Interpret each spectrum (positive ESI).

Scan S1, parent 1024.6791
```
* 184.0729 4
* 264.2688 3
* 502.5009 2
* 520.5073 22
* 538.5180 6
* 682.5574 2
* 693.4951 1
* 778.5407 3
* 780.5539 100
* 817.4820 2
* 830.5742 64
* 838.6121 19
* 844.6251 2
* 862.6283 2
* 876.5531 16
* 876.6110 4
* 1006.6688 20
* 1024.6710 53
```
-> C52H98NO18+; most likely C52H97NO18 as [M+H]+. No structure assigned. Confidence 0.71. Retention time: 340 s.
Peaks: m/z 1024.6710 C52H98NO18+ precursor; m/z 1006.6688 C52H96NO17+ (loss of H2O); m/z 876.5531 C41H82NO18+ (loss of C11H16); m/z 838.6121 C48H86O11+•; m/z 830.5742 C45H82O13+•
Ranked candidates for C52H97NO18 [M+H]+: CCCCCCCCCCCCCC=CC(O)C(COC1OC(CO)C(OC2OC(CO)C(OC3OC(CO)C(O)C(O)C3O)C(O)C2O)C(O)C1O)NC(=O)CCCCCCCCCCCCCCC: 0.29; CCCCCCCCCCCCCC=CC(O)C(COC1OC(COC2OC(COC3OC(CO)C(O)C(O)C3O)C(O)C(O)C2O)C(O)C(O)C1O)NC(=O)CCCCCCCCCCCCCCC: 0.05; something else: 0.66

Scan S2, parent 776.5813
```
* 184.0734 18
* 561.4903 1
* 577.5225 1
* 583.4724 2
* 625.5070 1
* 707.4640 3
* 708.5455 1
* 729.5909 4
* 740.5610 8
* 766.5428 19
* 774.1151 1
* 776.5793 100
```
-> Ion formula probably C42H83NO9P+. This scan alone may not settle the call. Confidence 0.85. Retention time: 354 s.
Peaks: m/z 776.5793 C42H83NO9P+ precursor; m/z 740.5610 C42H79NO7P+ (loss of 2 H2O); m/z 184.0734 C5H15NO4P+

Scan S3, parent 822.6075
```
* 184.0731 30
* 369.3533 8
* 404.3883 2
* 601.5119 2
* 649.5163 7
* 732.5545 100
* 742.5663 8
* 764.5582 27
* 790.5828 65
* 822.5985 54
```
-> C47H85NO8P+; most likely C47H84NO8P as [M+H]+. No structure assigned. This scan alone may not settle the call. Confidence 0.72. Retention time: 362 s.
Peaks: m/z 822.5985 C47H85NO8P+ precursor; m/z 764.5582 C44H79NO7P+ (loss of C3H6O); m/z 649.5163 C36H74O7P+ (loss of C11H11NO); m/z 369.3533 C27H45+; m/z 184.0731 C5H15NO4P+

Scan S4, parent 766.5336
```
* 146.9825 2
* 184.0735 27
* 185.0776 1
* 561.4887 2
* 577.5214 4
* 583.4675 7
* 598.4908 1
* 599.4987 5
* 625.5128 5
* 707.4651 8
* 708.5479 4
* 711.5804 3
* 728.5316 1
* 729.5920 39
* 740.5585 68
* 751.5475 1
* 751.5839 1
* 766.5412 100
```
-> Ion formula probably C41H78NNaO8P+. This scan alone may not settle the call. Retention time: 354 s.

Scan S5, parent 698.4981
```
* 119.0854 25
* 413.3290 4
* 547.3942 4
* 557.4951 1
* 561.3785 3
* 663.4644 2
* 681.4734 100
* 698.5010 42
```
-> Ion formula probably C42H68NO7+. Confidence 0.58. Retention time: 366 s.
Peaks: m/z 698.5010 C42H68NO7+ precursor; m/z 681.4734 C42H65O7+ (loss of NH3); m/z 119.0854 C9H11+
Ranked candidates for C42H64O7 [M+NH4]+: CCCCCCCCCCCCCCCCCC(=O)OCC(O)C1OC(c2ccc(C)c(C)c2)OC2COC(c3ccc(C)c(C)c3)OC21: 0.14; something else: 0.86

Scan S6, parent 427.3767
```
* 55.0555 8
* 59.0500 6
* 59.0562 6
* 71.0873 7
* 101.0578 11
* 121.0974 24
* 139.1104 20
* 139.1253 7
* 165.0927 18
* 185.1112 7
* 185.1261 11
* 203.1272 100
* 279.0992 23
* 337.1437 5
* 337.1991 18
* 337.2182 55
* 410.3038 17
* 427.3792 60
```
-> Ion formula probably C26H51O4+. This scan alone may not settle the call. Retention time: 338 s.

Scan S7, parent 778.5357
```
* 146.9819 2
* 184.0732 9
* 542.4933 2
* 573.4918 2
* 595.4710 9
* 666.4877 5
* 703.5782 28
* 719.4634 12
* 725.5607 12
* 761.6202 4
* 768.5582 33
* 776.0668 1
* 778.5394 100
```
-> Ion formula probably C44H77NO8P+. This scan alone may not settle the call. Retention time: 342 s.

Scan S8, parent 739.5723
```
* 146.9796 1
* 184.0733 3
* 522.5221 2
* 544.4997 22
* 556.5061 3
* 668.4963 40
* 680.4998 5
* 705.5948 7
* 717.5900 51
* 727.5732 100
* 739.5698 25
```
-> A weak lead: SM 35:1;O2, C40H81N2O6P, [M+Na]+. Confidence 0.59. Retention time: 359 s.
Peaks: m/z 739.5698 C40H81N2NaO6P+ precursor; m/z 680.4998 C37H72NNaO6P+ (loss of C3H9N); m/z 668.4963 C36H72NNaO6P+ (loss of C4H9N)

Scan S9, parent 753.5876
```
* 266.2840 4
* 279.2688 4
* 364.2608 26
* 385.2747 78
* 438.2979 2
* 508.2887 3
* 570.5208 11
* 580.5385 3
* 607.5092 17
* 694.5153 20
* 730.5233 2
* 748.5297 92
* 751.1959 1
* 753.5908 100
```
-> Ion formula probably C41H83N2NaO6P+. Confidence 0.65. Retention time: 389 s.
Peaks: m/z 753.5908 C41H83N2NaO6P+ precursor; m/z 694.5153 C38H74NNaO6P+ (loss of C3H9N); m/z 279.2688 C19H35O+; m/z 266.2840 C18H36N+

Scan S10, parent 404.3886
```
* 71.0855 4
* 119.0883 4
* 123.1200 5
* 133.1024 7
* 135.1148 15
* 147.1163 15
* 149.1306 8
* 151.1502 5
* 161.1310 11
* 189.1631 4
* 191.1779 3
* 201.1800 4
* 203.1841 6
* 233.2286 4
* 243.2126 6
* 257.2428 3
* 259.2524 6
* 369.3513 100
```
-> Precursor loses H2O + NH3 to 369.3513. Small ions: 147.1163 C11H15+. Ranked ion formulas (unconfirmed): C27H50NO+, score 0.32. Retention time: 358 s.

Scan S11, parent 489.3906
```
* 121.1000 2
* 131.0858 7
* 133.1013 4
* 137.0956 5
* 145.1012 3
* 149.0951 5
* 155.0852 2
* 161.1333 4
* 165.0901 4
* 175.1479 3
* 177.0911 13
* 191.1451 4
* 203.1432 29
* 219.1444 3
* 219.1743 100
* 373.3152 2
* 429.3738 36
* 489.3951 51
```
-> Ion formula probably C31H53O4+. Confidence 0.59. Retention time: 341 s.
Peaks: m/z 489.3951 C31H53O4+ precursor; m/z 429.3738 C29H49O2+ (loss of C2H4O2); m/z 219.1743 C15H23O+; m/z 203.1432 C14H19O+; m/z 177.0911 C11H13O2+; m/z 165.0901 C10H13O2+; m/z 161.1333 C12H17+; m/z 149.0951 C10H13O+; m/z 137.0956 C9H13O+; m/z 133.1013 C10H13+; m/z 131.0858 C10H11+

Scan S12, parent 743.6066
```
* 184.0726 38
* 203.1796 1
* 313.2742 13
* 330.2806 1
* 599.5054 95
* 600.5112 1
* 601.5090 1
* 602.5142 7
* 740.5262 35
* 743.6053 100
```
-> Composition C42H84N2O6P+; not identified further. This scan alone may not settle the call. Retention time: 377 s.

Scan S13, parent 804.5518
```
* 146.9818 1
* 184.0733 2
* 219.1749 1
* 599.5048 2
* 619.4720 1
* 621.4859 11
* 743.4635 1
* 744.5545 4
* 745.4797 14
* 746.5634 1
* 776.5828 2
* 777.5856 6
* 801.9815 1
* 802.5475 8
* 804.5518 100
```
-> Composition C44H80NNaO8P+; not identified further. Class: Glycerophospholipids. Confidence 0.99. Retention time: 354 s.
Peaks: m/z 745.4797 C41H71NaO8P+ (loss of C3H9N); m/z 599.5048 C39H67O4+; m/z 219.1749 C15H23O+; m/z 146.9818 C2H5NaO4P+

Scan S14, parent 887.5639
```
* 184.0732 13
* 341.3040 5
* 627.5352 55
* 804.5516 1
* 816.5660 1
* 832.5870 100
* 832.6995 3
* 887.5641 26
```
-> Ion formula probably C47H84O13P+. This scan alone may not settle the call. Retention time: 355 s.

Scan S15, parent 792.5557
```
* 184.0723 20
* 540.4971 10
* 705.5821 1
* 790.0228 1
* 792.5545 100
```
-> C45H79NO8P+; most likely C45H78NO8P as [M+H]+. No structure assigned. Class: Glycerophospholipids. Confidence 0.81. Retention time: 345 s.
Peaks: m/z 792.5545 C45H79NO8P+ precursor; m/z 540.4971 C33H66NO4+; m/z 184.0723 C5H15NO4P+

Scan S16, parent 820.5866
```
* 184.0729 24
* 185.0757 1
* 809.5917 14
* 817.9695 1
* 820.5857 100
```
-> Ion formula probably C47H83NO8P+. Class: Glycerophospholipids. Confidence 0.51. Retention time: 378 s.
Peaks: m/z 820.5857 C47H83NO8P+ precursor; m/z 184.0729 C5H15NO4P+

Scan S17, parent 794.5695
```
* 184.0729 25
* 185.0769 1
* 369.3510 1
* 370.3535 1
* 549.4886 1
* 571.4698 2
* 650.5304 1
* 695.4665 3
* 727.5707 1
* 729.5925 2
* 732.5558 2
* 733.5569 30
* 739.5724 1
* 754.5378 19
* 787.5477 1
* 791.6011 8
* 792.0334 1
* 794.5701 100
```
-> Composition C45H81NO8P+; not identified further. Class: Glycerophospholipids. This scan alone may not settle the call. Confidence 0.91. Retention time: 359 s.
Peaks: m/z 794.5701 C45H81NO8P+ precursor; m/z 754.5378 C42H77NO8P+ (loss of C3H4); m/z 571.4698 C37H63O4+; m/z 184.0729 C5H15NO4P+

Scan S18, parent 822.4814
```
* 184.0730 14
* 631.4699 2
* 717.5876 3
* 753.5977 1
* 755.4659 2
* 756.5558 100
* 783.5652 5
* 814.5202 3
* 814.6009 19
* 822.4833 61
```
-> Ion formula probably C48H69KN3O6+. This ion alone may not settle the call. Much of the strong signal is not assigned to this ion. Retention time: 339 s.

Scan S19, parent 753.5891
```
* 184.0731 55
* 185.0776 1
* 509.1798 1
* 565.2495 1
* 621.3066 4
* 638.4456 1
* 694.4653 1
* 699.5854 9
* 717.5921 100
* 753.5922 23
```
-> Ion formula probably C43H82N2O6P+. Retention time: 339 s.

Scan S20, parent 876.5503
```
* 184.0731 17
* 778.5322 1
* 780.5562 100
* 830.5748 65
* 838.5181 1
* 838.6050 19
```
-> Ion formula probably C50H80NNaO8P+. This ion alone may not settle the call. Retention time: 340 s.

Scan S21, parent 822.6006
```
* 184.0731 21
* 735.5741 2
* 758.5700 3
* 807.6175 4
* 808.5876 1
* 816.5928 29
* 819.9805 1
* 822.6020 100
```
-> Ion formula probably C47H85NO8P+. Retention time: 388 s.

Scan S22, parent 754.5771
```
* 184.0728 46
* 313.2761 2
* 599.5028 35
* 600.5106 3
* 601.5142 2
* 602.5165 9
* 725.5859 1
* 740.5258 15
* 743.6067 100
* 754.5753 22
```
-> Ion formula probably C43H81NO7P+. Much of the strong signal is not assigned to this ion. Retention time: 377 s.

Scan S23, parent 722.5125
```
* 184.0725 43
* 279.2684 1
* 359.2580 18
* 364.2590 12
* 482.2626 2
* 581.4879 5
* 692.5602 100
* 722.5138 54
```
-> Composition C41H73NO7P+; not identified further. Retention time: 376 s.

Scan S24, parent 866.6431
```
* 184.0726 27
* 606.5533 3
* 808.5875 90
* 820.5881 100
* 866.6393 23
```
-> Ion formula probably C42H92NO16+. This ion alone may not settle the call. Much of the strong signal is not assigned to this ion. Retention time: 378 s.

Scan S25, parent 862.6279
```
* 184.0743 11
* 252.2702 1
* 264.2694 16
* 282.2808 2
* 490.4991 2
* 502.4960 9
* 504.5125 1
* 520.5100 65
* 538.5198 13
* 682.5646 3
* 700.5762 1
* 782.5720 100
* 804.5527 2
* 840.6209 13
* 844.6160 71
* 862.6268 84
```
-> A weak lead: Hex2Cer 34:1;O2, C46H87NO13, [M+H]+. Confidence 0.63. Retention time: 353 s.
Peaks: m/z 862.6268 C46H88NO13+ precursor; m/z 844.6160 C46H86NO12+ (loss of H2O); m/z 782.5720 C44H80NO10+ (loss of C2H8O3); m/z 538.5198 C34H68NO3+; m/z 520.5100 C34H66NO2+; m/z 502.4960 C34H64NO+; m/z 264.2694 C18H34N+; m/z 184.0743 C12H10NO+

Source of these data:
Run type: pooled QC
Method: QTOF positive mode
Study: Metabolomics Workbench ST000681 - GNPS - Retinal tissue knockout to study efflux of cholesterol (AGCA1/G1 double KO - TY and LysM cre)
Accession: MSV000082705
